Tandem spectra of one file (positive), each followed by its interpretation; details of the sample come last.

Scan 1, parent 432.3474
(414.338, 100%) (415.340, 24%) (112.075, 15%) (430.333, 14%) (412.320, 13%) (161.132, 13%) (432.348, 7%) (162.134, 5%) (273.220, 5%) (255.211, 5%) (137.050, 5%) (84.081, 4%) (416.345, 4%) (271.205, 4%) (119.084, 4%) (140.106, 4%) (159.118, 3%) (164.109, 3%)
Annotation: [M+H]+ of C27H45NO3; a weak lead is CC1CNC2C(C)C3C(CC4C5CCC6CC(O)CCC6(C)C5CCC43C)OC2(O)C1 or something close to it. Class: Steroids and steroid derivatives. (p = 0.50). Retention time: 3.4 min.
Ranked candidates for C27H45NO3 [M+H]+: CC1CNC2C(C)C3C(CC4C5CCC6CC(O)CCC6(C)C5CCC43C)OC2(O)C1 (0.35); CC1CNC2(CC1O)OC1CC3C4CCC5CC(O)CCC5(C)C4CCC3(C)C1C2C (0.06); Peimine, CC1CCC2N(C1)CC1C3CC4C(CC(O)C5CC(O)CCC54C)C3CCC1C2(C)O (0.03); other (0.56)
Peak formulas, by exact mass: m/z 84.081 C5H10N+; m/z 112.075 C6H10NO+; m/z 119.084 C9H11+; m/z 161.132 C12H17+; m/z 255.211 C19H27+; m/z 271.205 C19H27O+; m/z 273.220 C19H29O+; m/z 414.338 C27H44NO2+; m/z 432.348 C27H46NO3+ (precursor)

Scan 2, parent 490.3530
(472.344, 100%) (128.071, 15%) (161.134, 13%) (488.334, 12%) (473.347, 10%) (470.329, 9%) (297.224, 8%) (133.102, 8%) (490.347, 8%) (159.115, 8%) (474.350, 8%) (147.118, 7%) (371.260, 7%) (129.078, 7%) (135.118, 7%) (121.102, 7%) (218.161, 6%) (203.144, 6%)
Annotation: Best ion formula, uncertain: C29H48NO5+. (p = 0.86). Retention time: 3.2 min.
Peak formulas, by exact mass: m/z 121.102 C9H13+; m/z 128.071 C6H10NO2+; m/z 133.102 C10H13+; m/z 135.118 C10H15+; m/z 203.144 C14H19O+; m/z 371.260 C24H35O3+; m/z 472.344 C29H46NO4+; m/z 490.347 C29H48NO5+ (precursor)

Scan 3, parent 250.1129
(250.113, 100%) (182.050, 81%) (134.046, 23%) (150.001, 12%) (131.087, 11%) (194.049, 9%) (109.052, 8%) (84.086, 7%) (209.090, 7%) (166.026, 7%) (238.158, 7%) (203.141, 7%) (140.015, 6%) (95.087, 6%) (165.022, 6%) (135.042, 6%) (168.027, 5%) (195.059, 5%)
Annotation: Best ion formula, uncertain: C11H16N5S+. (p = 0.51). Retention time: 3.2 min.
Ranked candidates for C11H15N5S [M+H]+: N-(3-methylbut-2-enyl)-2-methylsulfanyl-7H-purin-6-amine, CSc1nc(NCC=C(C)C)c2[nH]cnc2n1 (0.34); other (0.66)
Peak formulas, by exact mass: m/z 109.052 C4H5N4+; m/z 134.046 C5H4N5+; m/z 165.022 C6H5N4S+; m/z 182.050 C6H8N5S+; m/z 194.049 C7H8N5S+; m/z 250.113 C11H16N5S+ (precursor)

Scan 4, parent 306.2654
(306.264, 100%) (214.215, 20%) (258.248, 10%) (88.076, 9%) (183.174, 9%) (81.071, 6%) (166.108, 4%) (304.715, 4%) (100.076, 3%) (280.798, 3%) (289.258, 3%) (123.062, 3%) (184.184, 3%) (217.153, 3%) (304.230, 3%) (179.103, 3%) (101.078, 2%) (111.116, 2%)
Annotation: Best ion formula, uncertain: C16H36NO4+. A better scan would help confirm this. Retention time: 3.4 min.

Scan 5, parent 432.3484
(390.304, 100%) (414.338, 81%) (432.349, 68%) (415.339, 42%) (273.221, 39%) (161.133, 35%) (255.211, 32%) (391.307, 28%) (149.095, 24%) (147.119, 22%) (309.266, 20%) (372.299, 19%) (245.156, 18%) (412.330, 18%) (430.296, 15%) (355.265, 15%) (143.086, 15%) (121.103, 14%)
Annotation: Composition C27H46NO3+; not identified further. Retention time: 3.2 min.

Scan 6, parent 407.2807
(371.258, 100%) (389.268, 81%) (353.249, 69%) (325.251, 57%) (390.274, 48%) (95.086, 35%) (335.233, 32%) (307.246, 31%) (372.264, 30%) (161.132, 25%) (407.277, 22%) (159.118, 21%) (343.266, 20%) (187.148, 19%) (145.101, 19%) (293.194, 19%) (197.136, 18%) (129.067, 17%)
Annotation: Likely 3-alpha-7-beta-12-keto, CC(CCC(=O)O)C1CCC2C3C(O)CC4CC(O)CCC4(C)C3CC(=O)C12C or a close isomer (C24H38O5, [M+H]+). Class: Steroids and steroid derivatives. (p = 0.74). Retention time: 3.1 min.
Ranked candidates for C24H38O5 [M+H]+: 3-alpha-7-beta-12-keto, CC(CCC(=O)O)C1CCC2C3C(O)CC4CC(O)CCC4(C)C3CC(=O)C12C (0.24); CC(CCC(=O)O)C1CCC2C3C(=O)CC4CC(O)CCC4(C)C3C(O)CC12C (0.09); 3alpha,12beta-Dihydroxy-11-oxo-5beta-cholan-24-oic Acid, CC(CCC(=O)O)C1CCC2C3CCC4CC(O)CCC4(C)C3C(=O)C(O)C12C (0.08); CC(CCC(=O)O)C1CC(=O)C2C3CCC4CC(O)CCC4(C)C3CC(O)C12C (0.03); other (0.56)
Peak formulas, by exact mass: m/z 95.086 C7H11+; m/z 145.101 C11H13+; m/z 159.118 C12H15+; m/z 161.132 C12H17+; m/z 187.148 C14H19+; m/z 307.246 C16H35O5+; m/z 325.251 C23H33O+; m/z 343.266 C23H35O2+; m/z 353.249 C24H33O2+; m/z 371.258 C24H35O3+; m/z 389.268 C24H37O4+; m/z 407.277 C24H39O5+ (precursor)

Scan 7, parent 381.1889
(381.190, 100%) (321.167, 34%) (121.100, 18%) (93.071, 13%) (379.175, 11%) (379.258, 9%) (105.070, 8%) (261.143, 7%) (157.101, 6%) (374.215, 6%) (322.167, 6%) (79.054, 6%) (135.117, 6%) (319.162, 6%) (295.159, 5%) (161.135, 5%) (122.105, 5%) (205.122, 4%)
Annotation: Best ion formula, uncertain: C18H30NaO7+. A better scan would help confirm this. (p = 0.80). Retention time: 3.3 min.
Ranked candidates for C18H30O7 [M+Na]+: Methyl 7alpha-acetoxydeacetylbotryoloate, COC(=O)C1C(C)CC(O)C2C(C)(C)C(OC(C)=O)C(C)(CO)C12O (0.14); other (0.86)
Peak formulas, by exact mass: m/z 79.054 C6H7+; m/z 93.071 C7H9+; m/z 105.070 C8H9+; m/z 135.117 C10H15+; m/z 157.101 C12H13+; m/z 205.122 C13H17O2+; m/z 321.167 C16H26NaO5+; m/z 381.190 C18H30NaO7+ (precursor)

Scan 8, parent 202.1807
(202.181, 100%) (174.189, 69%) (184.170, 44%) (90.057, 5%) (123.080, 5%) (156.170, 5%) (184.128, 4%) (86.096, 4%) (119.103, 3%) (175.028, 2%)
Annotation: Composition C11H24NO2+; not identified further. A better scan would help confirm this. Retention time: 3.2 min.

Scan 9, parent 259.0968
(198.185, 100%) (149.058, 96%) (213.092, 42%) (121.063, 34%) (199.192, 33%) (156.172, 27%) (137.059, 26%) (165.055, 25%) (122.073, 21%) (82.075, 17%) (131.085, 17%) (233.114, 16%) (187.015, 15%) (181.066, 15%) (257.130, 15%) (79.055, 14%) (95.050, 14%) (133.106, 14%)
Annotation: Ion C15H15O4+, likely [M+H]+ of C15H14O4; structure open. Retention time: 3.3 min.

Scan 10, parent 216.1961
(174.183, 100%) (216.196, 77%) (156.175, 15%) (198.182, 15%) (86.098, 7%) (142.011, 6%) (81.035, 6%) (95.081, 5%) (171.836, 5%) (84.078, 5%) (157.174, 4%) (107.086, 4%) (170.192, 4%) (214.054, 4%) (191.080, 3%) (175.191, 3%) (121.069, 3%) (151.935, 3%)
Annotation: Best ion formula, uncertain: C12H26NO2+. A better scan would help confirm this. Retention time: 3.3 min.

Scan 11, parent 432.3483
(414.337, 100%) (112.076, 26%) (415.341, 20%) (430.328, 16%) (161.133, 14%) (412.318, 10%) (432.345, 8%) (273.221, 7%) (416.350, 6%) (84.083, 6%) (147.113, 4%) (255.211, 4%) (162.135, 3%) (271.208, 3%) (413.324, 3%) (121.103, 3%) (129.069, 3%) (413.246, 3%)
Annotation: [M+H]+ of C27H45NO3; a weak lead is CC1CNC2C(C)C3C(CC4C5CCC6CC(O)CCC6(C)C5CCC43C)OC2(O)C1 or something close to it. Class: Steroids and steroid derivatives. (p = 0.51). Retention time: 3.4 min.
Ranked candidates for C27H45NO3 [M+H]+: CC1CNC2C(C)C3C(CC4C5CCC6CC(O)CCC6(C)C5CCC43C)OC2(O)C1 (0.35); CC1CNC2(CC1O)OC1CC3C4CCC5CC(O)CCC5(C)C4CCC3(C)C1C2C (0.06); Peimine, CC1CCC2N(C1)CC1C3CC4C(CC(O)C5CC(O)CCC54C)C3CCC1C2(C)O (0.03); other (0.56)
Peak formulas, by exact mass: m/z 112.076 C6H10NO+; m/z 161.133 C12H17+; m/z 273.221 C19H29O+; m/z 414.337 C27H44NO2+; m/z 432.345 C27H46NO3+ (precursor)

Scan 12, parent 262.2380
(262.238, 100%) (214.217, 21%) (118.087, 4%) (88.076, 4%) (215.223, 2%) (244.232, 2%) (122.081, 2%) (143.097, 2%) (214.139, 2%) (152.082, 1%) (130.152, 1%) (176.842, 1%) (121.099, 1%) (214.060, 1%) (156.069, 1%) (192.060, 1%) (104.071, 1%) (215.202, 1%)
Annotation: Best ion formula, uncertain: C14H32NO3+. A better scan would help confirm this. (p = 0.89). Retention time: 3.4 min.
Peak formulas, by exact mass: m/z 88.076 C4H10NO+; m/z 104.071 C4H10NO2+; m/z 118.087 C5H12NO2+; m/z 122.081 C4H12NO3+; m/z 214.217 C13H28NO+; m/z 215.202 C13H27O2+; m/z 262.238 C14H32NO3+ (precursor)

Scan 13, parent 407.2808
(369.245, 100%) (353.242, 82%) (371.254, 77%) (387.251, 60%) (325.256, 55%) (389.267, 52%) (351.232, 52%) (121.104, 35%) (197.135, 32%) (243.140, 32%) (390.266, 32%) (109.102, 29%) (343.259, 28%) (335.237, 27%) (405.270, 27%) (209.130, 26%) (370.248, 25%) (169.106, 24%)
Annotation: Composition C24H39O5+; not identified further. A better scan would help confirm this. Retention time: 3.2 min.

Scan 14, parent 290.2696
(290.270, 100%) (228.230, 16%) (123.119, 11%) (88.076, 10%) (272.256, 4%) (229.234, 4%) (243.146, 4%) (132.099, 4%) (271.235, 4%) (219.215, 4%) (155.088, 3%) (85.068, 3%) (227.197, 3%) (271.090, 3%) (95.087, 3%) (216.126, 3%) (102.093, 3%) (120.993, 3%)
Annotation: Best ion formula, uncertain: C16H36NO3+. Retention time: 3.4 min.

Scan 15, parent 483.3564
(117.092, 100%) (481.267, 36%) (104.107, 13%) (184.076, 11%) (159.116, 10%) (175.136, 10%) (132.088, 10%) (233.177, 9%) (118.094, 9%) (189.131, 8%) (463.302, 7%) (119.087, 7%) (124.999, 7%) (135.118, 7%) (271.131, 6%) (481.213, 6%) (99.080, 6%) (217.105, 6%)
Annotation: Likely PPG (8), CC(O)COC(C)COC(C)COC(C)COC(C)COC(C)COC(C)COC(C)CO (C24H50O9, [M+H]+). A better scan would help confirm this. (p = 0.71). Retention time: 3.1 min.
Ranked candidates for C24H50O9 [M+H]+: PPG (8), CC(O)COC(C)COC(C)COC(C)COC(C)COC(C)COC(C)COC(C)CO (0.71); CC(O)COC(C)COC(C)COC(C)COCC(C)OCC(C)OCC(C)OCC(C)O (0.05); other (0.24)
Peak formulas, by exact mass: m/z 99.080 C6H11O+; m/z 117.092 C6H13O2+; m/z 119.087 C9H11+; m/z 135.118 C10H15+; m/z 159.116 C12H15+; m/z 217.105 C10H17O5+

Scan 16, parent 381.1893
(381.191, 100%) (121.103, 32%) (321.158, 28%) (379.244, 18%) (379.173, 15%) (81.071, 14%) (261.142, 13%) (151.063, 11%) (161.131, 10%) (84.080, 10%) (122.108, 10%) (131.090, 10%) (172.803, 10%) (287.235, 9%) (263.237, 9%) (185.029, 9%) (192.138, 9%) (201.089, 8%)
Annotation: Fragments with one fitting formula: 84.080 C5H10N+, 81.071 C6H9+. Often a marker: 84.080 (lysine or pipecolate immonium); isomers are possible. No formula scored well. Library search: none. Retention time: 3.3 min.

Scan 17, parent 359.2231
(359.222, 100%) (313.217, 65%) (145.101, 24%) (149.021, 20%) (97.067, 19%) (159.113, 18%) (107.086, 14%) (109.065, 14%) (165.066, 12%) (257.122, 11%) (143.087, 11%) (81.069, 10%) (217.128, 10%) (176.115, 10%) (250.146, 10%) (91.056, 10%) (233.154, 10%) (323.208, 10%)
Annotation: Precursor loses CH2O2 to 313.217. Fragments with one fitting formula: 107.086 C8H11+. No formula scored well. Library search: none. Retention time: 3.2 min.

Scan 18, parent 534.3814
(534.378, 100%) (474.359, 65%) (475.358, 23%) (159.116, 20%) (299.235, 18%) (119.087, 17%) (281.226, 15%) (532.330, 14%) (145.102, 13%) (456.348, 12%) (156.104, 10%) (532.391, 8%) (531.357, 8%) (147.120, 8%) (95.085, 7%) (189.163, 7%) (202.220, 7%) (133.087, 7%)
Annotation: Best ion formula, uncertain: C31H52NO6+. A better scan would help confirm this. (p = 0.84). Retention time: 3.4 min.
Peak formulas, by exact mass: m/z 95.085 C7H11+; m/z 119.087 C9H11+; m/z 145.102 C11H13+; m/z 159.116 C12H15+; m/z 189.163 C14H21+; m/z 281.226 C21H29+; m/z 299.235 C21H31O+; m/z 456.348 C29H46NO3+; m/z 474.359 C29H48NO4+; m/z 534.378 C31H52NO6+ (precursor)

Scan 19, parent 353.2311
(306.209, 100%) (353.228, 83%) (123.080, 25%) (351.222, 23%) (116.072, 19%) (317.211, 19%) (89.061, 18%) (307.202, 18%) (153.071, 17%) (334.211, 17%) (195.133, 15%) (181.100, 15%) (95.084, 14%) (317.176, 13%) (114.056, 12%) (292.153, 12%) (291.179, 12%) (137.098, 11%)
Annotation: Precursor loses 2 H2O to 317.211. Fragments with one fitting formula: 89.061 C4H9O2+. Often a marker: 89.061 (polyethylene glycol unit); isomers are possible. No formula scored well. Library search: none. Retention time: 3.1 min.

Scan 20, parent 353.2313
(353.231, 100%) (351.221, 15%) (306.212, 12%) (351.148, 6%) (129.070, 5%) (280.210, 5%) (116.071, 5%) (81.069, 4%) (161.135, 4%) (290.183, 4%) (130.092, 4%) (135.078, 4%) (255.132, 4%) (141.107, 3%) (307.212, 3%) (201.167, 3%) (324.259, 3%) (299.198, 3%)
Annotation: Fragments with one fitting formula: 129.070 C10H9+, 116.071 C5H10NO2+. No formula scored well. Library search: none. Retention time: 3.1 min.

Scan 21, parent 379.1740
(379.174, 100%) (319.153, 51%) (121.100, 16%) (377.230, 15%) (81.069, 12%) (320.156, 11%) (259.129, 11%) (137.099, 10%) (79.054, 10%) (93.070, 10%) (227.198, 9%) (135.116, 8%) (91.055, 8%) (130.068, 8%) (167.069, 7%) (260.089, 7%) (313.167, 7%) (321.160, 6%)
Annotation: Best ion formula, uncertain: C20H27O7+. Retention time: 3.2 min.

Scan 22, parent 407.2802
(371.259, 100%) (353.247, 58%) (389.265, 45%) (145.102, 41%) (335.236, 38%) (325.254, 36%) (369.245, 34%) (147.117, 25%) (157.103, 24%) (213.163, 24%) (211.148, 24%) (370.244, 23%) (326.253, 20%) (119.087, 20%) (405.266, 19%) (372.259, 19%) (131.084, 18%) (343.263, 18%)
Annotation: Ion C24H39O5+, likely [M+H]+ of C24H38O5; structure open. Class: Steroids and steroid derivatives. (p = 0.84). Retention time: 3.2 min.
Ranked candidates for C24H38O5 [M+H]+: 3beta,7alpha,12alpha-Trihydroxychol-5-en-24-oic Acid, CC(CCC(=O)O)C1CCC2C3C(O)C=C4CC(O)CCC4(C)C3CC(O)C12C (0.12); 3alpha,12beta-Dihydroxy-11-oxo-5beta-cholan-24-oic Acid, CC(CCC(=O)O)C1CCC2C3CCC4CC(O)CCC4(C)C3C(=O)C(O)C12C (0.06); 3alpha,9alpha-Dihydroxy-11-oxo-5beta-cholan-24-oic Acid, CC(CCC(=O)O)C1CCC2C3CCC4CC(O)CCC4(C)C3(O)C(=O)CC12C (0.05); other (0.77)
Peak formulas, by exact mass: m/z 119.087 C9H11+; m/z 145.102 C11H13+; m/z 147.117 C11H15+; m/z 211.148 C16H19+; m/z 213.163 C16H21+; m/z 325.254 C23H33O+; m/z 335.236 C24H31O+; m/z 343.263 C23H35O2+; m/z 353.247 C24H33O2+; m/z 371.259 C24H35O3+

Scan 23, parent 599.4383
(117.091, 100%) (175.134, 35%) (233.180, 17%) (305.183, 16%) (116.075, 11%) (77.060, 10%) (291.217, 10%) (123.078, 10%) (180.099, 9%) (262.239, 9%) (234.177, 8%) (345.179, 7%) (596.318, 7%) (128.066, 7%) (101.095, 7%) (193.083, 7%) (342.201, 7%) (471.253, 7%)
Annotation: [M+H]+ of C30H62O11; best candidate, uncertain: PPG (10), CC(O)COC(C)COC(C)COC(C)COC(C)COC(C)COC(C)COC(C)COC(C)COC(C)CO. Class: Organooxygen compounds. (p = 0.60). Retention time: 3.4 min.
Ranked candidates for C30H62O11 [M+H]+: PPG (10), CC(O)COC(C)COC(C)COC(C)COC(C)COC(C)COC(C)COC(C)COC(C)COC(C)CO (0.60); CC(O)COC(C)COC(C)COC(C)COC(C)COCC(C)OCC(C)OCC(C)OCC(C)OCC(C)O (0.17); other (0.23)
Peak formulas, by exact mass: m/z 77.060 C3H9O2+; m/z 101.095 C6H13O+; m/z 117.091 C6H13O2+; m/z 175.134 C9H19O3+; m/z 291.217 C15H31O5+

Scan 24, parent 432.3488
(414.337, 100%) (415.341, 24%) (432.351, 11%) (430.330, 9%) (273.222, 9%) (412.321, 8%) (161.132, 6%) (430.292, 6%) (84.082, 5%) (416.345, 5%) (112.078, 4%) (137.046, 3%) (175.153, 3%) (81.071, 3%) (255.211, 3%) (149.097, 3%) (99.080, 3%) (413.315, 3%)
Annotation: [M+H]+ of C27H45NO3; a weak lead is CC1CNC2C(C)C3C(CC4C5CCC6CC(O)CCC6(C)C5CCC43C)OC2(O)C1 or something close to it. Class: Steroids and steroid derivatives. (p = 0.50). Retention time: 3.4 min.
Ranked candidates for C27H45NO3 [M+H]+: CC1CNC2C(C)C3C(CC4C5CCC6CC(O)CCC6(C)C5CCC43C)OC2(O)C1 (0.35); CC1CNC2(CC1O)OC1CC3C4CCC5CC(O)CCC5(C)C4CCC3(C)C1C2C (0.06); Peimine, CC1CCC2N(C1)CC1C3CC4C(CC(O)C5CC(O)CCC54C)C3CCC1C2(C)O (0.03); other (0.56)
Peak formulas, by exact mass: m/z 161.132 C12H17+; m/z 273.222 C19H29O+; m/z 414.337 C27H44NO2+; m/z 432.351 C27H46NO3+ (precursor)

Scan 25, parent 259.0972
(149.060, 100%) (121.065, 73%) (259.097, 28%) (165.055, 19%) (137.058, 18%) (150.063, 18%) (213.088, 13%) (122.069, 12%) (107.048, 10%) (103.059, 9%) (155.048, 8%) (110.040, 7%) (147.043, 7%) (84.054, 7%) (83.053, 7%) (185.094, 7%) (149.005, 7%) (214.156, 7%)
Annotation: Composition C15H15O4+; not identified further. A better scan would help confirm this. (p = 0.95). Retention time: 3.3 min.
Peak formulas, by exact mass: m/z 107.048 C7H7O+; m/z 121.065 C8H9O+; m/z 147.043 C9H7O2+; m/z 149.060 C9H9O2+; m/z 155.048 C11H7O+; m/z 165.055 C9H9O3+; m/z 259.097 C15H15O4+ (precursor)

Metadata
Organism or sample type: Homo sapiens
MS platform: maXis
Run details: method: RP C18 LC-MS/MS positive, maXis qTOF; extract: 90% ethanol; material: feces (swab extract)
Title: AMG 500 antibiotics 09222016
